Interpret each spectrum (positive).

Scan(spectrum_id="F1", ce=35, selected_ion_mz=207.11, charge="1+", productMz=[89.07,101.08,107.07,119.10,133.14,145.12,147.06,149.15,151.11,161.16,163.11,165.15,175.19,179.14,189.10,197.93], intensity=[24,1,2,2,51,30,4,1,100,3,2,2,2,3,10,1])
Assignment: Best ion formula, uncertain: C11H15N2O2+. This ion alone may not settle the call. Eluted at 14.1 min.

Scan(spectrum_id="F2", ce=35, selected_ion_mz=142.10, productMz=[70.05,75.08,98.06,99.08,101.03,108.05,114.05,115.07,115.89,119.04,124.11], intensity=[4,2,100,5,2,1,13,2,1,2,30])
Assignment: Best ion formula, uncertain: C6H12N3O+. A better scan would help confirm this. Eluted at 13.9 min.

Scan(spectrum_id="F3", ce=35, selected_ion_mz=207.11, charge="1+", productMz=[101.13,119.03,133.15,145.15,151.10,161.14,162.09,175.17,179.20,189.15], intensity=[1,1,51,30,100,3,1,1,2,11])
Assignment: Best ion formula, uncertain: C11H15N2O2+. This ion alone may not settle the call. (p = 0.83). Eluted at 14.2 min.

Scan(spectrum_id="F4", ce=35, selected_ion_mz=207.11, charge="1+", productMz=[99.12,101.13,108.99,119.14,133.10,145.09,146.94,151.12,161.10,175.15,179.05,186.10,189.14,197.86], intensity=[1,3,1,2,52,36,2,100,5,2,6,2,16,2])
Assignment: Best ion formula, uncertain: C11H15N2O2+. This ion alone may not settle the call. Eluted at 14.3 min.

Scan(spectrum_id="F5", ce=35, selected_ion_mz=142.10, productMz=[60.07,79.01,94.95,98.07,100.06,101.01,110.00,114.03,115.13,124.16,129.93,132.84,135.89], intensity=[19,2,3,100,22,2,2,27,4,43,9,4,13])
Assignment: Best ion formula, uncertain: C6H12N3O+. A better scan would help confirm this. Eluted at 14.0 min.

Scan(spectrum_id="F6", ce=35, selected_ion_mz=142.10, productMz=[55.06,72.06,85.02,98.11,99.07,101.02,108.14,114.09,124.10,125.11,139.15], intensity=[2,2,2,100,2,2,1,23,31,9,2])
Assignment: Best ion formula, uncertain: C6H12N3O+. A better scan would help confirm this. Eluted at 14.0 min.

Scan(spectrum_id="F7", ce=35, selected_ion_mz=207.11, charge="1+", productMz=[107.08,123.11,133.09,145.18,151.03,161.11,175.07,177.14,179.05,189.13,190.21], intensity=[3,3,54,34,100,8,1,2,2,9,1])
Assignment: Best ion formula, uncertain: C11H15N2O2+. This ion alone may not settle the call. Eluted at 14.2 min.

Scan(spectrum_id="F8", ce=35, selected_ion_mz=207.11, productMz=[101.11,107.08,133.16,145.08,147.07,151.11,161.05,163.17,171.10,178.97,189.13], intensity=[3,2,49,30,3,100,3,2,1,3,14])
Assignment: Best ion formula, uncertain: C11H15N2O2+. This ion alone may not settle the call. Eluted at 14.1 min.

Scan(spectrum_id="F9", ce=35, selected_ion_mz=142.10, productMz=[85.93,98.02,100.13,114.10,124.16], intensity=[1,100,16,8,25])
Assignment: Best ion formula, uncertain: C6H12N3O+. A better scan would help confirm this. Eluted at 14.1 min.

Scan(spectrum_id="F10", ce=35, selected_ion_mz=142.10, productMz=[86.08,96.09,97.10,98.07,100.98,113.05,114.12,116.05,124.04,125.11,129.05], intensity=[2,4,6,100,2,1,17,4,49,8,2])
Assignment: Best ion formula, uncertain: C6H12N3O+. (p = 0.65). Eluted at 13.8 min.

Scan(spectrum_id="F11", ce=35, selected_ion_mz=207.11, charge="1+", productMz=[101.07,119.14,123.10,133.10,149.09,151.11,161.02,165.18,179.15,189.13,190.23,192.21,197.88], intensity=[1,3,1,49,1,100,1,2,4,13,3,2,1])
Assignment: Best ion formula, uncertain: C11H15N2O2+. This ion alone may not settle the call. Eluted at 14.3 min.

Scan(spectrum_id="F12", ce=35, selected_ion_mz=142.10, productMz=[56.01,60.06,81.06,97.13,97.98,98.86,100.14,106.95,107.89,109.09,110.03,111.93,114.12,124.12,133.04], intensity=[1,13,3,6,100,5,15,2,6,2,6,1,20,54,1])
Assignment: Best ion formula, uncertain: C6H12N3O+. A better scan would help confirm this. Eluted at 13.9 min.

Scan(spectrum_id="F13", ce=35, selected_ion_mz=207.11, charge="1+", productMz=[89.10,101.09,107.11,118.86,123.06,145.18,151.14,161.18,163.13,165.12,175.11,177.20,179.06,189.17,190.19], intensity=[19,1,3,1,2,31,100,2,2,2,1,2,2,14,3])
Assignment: Best ion formula, uncertain: C11H15N2O2+. This ion alone may not settle the call. Eluted at 14.3 min.

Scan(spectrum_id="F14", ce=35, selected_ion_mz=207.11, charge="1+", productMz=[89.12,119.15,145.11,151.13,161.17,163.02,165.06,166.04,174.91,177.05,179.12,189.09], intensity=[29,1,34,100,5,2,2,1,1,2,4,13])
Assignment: Best ion formula, uncertain: C11H15N2O2+. This ion alone may not settle the call. Eluted at 14.2 min.

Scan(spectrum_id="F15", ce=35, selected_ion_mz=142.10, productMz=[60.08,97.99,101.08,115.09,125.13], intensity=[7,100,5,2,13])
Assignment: Best ion formula, uncertain: C6H12N3O+. A better scan would help confirm this. Eluted at 13.9 min.

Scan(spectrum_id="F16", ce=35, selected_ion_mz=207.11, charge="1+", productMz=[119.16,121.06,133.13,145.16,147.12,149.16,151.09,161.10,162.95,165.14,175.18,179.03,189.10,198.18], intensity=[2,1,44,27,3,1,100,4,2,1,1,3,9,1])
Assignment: Best ion formula, uncertain: C11H15N2O2+. This ion alone may not settle the call. Eluted at 14.2 min.

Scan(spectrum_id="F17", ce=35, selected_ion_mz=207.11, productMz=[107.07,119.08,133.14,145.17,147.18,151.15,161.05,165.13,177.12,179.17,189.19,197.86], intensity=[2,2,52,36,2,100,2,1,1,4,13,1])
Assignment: Best ion formula, uncertain: C11H15N2O2+. This ion alone may not settle the call. Eluted at 14.1 min.

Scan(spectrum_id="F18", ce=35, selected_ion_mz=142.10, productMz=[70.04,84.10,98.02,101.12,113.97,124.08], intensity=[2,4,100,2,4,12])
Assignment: Best ion formula, uncertain: C6H12N3O+. A better scan would help confirm this. Eluted at 14.1 min.

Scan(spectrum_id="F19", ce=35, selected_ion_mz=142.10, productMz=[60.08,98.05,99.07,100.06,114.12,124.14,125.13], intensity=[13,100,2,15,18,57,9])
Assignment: Best ion formula, uncertain: C6H12N3O+. A better scan would help confirm this. Eluted at 14.1 min.

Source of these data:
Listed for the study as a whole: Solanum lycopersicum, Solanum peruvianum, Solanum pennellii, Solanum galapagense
MS platform: LTQ-FT (Thermo Fisher Scientific)
Sample metadata: organism: Solanum galapagense; tissue: fruit; cultivar: LA1408
Project: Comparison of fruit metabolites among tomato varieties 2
